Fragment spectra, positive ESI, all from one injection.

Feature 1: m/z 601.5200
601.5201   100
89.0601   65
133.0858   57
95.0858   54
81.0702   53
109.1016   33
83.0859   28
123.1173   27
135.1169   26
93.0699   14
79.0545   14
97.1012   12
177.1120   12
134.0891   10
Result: Likely formula C39H70O5 ([M+H-H2O]+, ion C39H69O4+). A better scan would help confirm this. Retention time: 324 s.
Peak assignments: 79.0545 C6H7+ | 81.0702 C6H9+ | 83.0859 C6H11+ | 93.0699 C7H9+ | 95.0858 C7H11+ | 97.1012 C7H13+ | 109.1016 C8H13+ | 123.1173 C9H15+ | 135.1169 C10H15+ | 601.5201 C39H69O4+ precursor

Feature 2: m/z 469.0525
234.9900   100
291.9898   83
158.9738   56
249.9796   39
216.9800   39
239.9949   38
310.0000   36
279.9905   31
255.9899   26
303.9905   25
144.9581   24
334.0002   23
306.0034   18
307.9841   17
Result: Reads as iron adduct ion (FeC12H21N4O12+). Retention time: 118 s.

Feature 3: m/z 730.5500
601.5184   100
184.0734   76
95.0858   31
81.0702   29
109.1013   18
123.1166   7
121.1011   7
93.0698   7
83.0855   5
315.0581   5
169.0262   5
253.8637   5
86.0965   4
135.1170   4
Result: Small ions: 123.1166 C9H15+, 121.1011 C9H13+, 109.1013 C8H13+, 95.0858 C7H11+, 93.0698 C7H9+, 83.0855 C6H11+, 81.0702 C6H9+. No confident formula. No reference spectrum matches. Retention time: 305 s.

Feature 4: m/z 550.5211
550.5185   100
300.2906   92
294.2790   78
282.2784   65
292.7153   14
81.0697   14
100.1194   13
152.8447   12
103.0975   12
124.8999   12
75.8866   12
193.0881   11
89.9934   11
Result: Tentative formulas, best first: C35H68NO3+ (58% of fragment height). Top candidate: [M+H]+ of C35H67NO3. Under C35H68NO3+: fragment formulas: 300.2906 C18H38NO2+, 294.2790 C19H36NO+, 282.2784 C18H36NO+, 81.0697 C6H9+. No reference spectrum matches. Retention time: 433 s.

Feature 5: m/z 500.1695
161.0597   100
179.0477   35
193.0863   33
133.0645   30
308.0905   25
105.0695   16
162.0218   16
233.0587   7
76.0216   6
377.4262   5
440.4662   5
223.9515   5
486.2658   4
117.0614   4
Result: [M+H]+ of C21H29N3O9S; a weak lead is S-sinapylglutathione, COc1cc(C=CCSCC(NC(=O)CCC(N)C(=O)O)C(=O)NCC(=O)O)cc(OC)c1O or something close to it. Retention time: 137 s.
Peak assignments: 76.0216 C2H6NS+ | 105.0695 C8H9+ | 133.0645 C9H9O+ | 161.0597 C10H9O2+ | 162.0218 C5H8NO3S+ | 193.0863 C11H13O3+
Chance of each structure for C21H29N3O9S [M+H]+: S-sinapylglutathione, COc1cc(C=CCSCC(NC(=O)CCC(N)C(=O)O)C(=O)NCC(=O)O)cc(OC)c1O 0.43 | sinapyl-glutathione, COc1cc(C=CCNC(CCC(=O)NC(CS)C(=O)NCC(=O)O)C(=O)O)cc(OC)c1O 0.06 | not listed 0.51

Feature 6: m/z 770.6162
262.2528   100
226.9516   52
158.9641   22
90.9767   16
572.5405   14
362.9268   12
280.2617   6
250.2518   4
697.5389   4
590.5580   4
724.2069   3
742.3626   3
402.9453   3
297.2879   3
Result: Likely formula C44H83NO9 ([M+H]+, ion C44H84NO9+). Class: Sphingolipids. A better scan would help confirm this. Retention time: 448 s.
Peak assignments: 250.2518 C17H32N+ | 262.2528 C18H32N+ | 572.5405 C38H70NO2+ loss of C6H14O7

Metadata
Source: Zea mays
MS platform: Q-Exactive
Preparation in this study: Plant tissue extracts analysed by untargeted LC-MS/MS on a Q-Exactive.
Time: time point T2
Material: root
Treatment: uninoculated control
Dataset: Corn Time Laps II
